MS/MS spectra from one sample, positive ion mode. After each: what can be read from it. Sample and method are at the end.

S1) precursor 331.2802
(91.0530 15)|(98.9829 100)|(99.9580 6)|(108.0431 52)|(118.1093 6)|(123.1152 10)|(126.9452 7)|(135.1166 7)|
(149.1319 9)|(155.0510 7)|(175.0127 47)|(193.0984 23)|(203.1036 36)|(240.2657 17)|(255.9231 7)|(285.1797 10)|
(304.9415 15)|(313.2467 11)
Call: Unassigned. Retention 24.5 min.

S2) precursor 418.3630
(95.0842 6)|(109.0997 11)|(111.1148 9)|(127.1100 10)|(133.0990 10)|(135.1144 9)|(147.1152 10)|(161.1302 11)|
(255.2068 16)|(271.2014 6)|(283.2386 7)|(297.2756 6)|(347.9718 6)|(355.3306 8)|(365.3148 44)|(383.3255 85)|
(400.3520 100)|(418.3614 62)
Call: Mass differences fit H2O to 400.3520, H2O + NH3 to 383.3255. Formula candidates: C22H48N3O4+, score 0.41. Retention 24.7 min.

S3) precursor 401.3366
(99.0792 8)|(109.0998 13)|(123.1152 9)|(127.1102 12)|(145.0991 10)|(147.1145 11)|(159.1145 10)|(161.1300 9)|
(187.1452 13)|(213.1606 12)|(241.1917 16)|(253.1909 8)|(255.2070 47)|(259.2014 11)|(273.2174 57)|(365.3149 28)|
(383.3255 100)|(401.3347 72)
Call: Mass differences fit H2O to 383.3255, 2 H2O to 365.3149. Formula candidates: C22H45N2O4+, score 0.82. If right, neutral C22H44N2O4, [M+H]+. If C22H45N2O4+: main product ions: 383.3255 C22H43N2O3+, 365.3149 C22H41N2O2+, 273.2174 C14H29N2O3+, 259.2014 C13H27N2O3+, 255.2070 C14H27N2O2+, 241.1917 C13H25N2O2+, 213.1606 C11H21N2O2+. Retention 24.7 min.

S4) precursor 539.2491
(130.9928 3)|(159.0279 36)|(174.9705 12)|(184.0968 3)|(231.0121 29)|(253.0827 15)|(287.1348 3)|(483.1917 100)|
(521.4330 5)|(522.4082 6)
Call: The ion is C29H35F3N2NaO3+. A better scan would help confirm this. Much of the strong signal is not assigned to this ion. Retention 25.0 min.

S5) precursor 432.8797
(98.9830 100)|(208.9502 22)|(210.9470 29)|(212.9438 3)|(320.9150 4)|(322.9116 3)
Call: Reads as inorganic or metal-containing ion. Estimated probability 0.80. Retention 26.0 min.

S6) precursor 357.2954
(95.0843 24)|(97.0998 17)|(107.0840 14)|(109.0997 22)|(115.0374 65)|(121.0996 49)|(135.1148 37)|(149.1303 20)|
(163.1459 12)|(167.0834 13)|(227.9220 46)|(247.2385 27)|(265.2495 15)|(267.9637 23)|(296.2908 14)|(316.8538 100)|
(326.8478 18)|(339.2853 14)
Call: Mass differences fit H2O to 339.2853. Retention 26.4 min.

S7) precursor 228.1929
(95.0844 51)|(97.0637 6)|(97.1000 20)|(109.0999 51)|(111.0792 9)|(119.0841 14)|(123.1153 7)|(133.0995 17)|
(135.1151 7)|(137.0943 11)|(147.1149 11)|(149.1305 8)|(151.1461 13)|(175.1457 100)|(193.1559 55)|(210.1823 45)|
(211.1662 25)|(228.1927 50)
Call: Mass differences fit NH3 to 211.1662, H2O to 210.1823, H2O + NH3 to 193.1559. Retention 26.7 min.

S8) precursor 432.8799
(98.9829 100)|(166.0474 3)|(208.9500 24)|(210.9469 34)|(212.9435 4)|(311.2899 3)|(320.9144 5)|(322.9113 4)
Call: Reads as inorganic or metal-containing ion. Estimated probability 0.80. Retention 28.3 min.

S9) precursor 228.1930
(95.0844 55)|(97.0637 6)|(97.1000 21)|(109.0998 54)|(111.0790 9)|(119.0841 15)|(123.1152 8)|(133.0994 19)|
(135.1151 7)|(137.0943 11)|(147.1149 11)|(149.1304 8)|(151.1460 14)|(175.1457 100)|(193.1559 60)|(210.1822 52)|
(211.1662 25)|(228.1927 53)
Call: Mass differences fit NH3 to 211.1662, H2O to 210.1822, H2O + NH3 to 193.1559. Retention 28.3 min.

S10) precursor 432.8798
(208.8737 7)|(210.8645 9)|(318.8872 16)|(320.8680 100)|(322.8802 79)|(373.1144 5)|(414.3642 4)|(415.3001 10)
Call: Reads as inorganic or metal-containing ion. A better scan would help confirm this. Estimated probability 0.74. Retention 29.4 min.

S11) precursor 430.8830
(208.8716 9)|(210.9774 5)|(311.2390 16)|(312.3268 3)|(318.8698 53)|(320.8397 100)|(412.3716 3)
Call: Reads as inorganic or metal-containing ion. A better scan would help confirm this. Estimated probability 0.77. Retention 30.2 min.

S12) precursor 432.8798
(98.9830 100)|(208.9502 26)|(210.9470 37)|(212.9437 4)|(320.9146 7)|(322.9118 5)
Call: Reads as inorganic or metal-containing ion. Estimated probability 0.80. Retention 30.5 min.

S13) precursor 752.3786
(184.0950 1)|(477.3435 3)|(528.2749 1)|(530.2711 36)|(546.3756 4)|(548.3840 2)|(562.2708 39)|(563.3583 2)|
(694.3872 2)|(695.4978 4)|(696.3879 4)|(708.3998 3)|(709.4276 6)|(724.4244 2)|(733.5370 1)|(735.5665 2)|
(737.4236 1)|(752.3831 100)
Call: Formula candidates: C45H54NO9+, score 0.29. Retention 31.0 min.

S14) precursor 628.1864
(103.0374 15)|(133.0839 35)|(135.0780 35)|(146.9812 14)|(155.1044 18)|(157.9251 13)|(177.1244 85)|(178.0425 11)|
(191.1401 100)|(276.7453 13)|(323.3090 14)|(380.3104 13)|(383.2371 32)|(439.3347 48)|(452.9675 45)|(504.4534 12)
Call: Tentative composition C27H34NO16+. A better scan would help confirm this. Much of the strong signal is not assigned to this ion. Retention 31.1 min.

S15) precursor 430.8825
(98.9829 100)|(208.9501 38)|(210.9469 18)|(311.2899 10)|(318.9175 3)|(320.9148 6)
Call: Reads as inorganic or metal-containing ion. Estimated probability 0.80. Retention 31.3 min.

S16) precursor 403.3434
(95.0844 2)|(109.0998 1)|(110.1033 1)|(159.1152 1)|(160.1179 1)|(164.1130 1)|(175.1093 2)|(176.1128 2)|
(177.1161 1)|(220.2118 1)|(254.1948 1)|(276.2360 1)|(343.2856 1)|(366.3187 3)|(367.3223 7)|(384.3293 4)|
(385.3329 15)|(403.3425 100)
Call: Mass differences fit H2O to 385.3329, 2 H2O to 367.3223. Formula candidates: C23H47O5+, score 0.69. If right, neutral C23H46O5, [M+H]+. If C23H47O5+: fragment formulas: 385.3329 C23H45O4+, 367.3223 C23H43O3+, 343.2856 C20H39O4+. Retention 31.7 min.

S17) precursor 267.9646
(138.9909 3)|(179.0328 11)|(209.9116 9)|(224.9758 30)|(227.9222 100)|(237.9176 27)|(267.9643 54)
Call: Reads as inorganic or metal-containing ion. Estimated probability 0.80. Retention 32.3 min.

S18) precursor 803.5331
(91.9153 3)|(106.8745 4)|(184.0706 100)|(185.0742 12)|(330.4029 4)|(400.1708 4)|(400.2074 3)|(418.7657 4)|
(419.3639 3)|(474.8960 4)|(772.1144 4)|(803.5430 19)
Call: Tentative composition C45H76N2O8P+. Retention 32.9 min.

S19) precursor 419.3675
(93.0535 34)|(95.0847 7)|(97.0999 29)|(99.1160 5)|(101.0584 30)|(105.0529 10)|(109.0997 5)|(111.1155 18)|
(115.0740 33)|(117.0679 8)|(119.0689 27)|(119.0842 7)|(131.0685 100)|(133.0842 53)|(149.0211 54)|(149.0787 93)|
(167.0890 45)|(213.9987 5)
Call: Low-mass fragments fit 99.1160 C7H15+, 95.0847 C7H11+. Retention 33.4 min.

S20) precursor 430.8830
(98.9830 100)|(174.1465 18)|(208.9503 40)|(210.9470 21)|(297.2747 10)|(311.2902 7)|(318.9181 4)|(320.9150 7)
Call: Reads as inorganic or metal-containing ion. A better scan would help confirm this. Estimated probability 0.78. Retention 33.5 min.

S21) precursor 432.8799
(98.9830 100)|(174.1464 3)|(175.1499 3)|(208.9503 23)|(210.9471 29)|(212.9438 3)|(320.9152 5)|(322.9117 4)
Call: Reads as inorganic or metal-containing ion. Estimated probability 0.80. Retention 33.7 min.

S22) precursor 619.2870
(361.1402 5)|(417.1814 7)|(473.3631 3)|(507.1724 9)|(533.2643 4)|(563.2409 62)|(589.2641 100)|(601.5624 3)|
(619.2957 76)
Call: Formula candidates: C31H43N2O11+, score 0.09. Retention 34.2 min.

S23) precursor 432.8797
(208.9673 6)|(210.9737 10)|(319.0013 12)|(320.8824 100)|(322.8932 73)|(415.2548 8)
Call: Reads as inorganic or metal-containing ion. A better scan would help confirm this. Estimated probability 0.77. Retention 34.7 min.

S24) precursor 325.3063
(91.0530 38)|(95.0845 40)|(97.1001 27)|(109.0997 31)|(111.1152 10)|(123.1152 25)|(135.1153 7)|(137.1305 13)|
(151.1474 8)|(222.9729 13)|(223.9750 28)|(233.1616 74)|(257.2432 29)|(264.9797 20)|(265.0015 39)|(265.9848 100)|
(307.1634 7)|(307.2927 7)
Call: Mass differences fit C5H8 to 257.2432. Retention 35.1 min.

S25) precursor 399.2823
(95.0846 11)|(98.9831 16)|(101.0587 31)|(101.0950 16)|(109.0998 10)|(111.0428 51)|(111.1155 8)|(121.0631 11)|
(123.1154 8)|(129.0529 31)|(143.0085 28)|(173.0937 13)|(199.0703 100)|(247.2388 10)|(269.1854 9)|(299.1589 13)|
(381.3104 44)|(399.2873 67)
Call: Low-mass fragments fit 95.0846 C7H11+. Retention 35.7 min.

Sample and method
Organism or sample type: Homo sapiens
Mass spectrometer: LTQ Orbitrap Velos
Preparation in this study: MPLEx chloroform/methanol extraction of cell monolayers; lipid (organic) phase analysed by LC-MS/MS on an LTQ Orbitrap Velos, positive mode, C18 (HSST3) column.
Sample metadata: material: cultured lung cells, lipid extract; time: 48 h; treatment: mock infection; extract: MPLEx chloroform/methanol, organic phase (lipids); strain: Calu-3; method: lipidomics LC-MS/MS, positive mode, C18 column, LTQ Orbitrap Velos
Data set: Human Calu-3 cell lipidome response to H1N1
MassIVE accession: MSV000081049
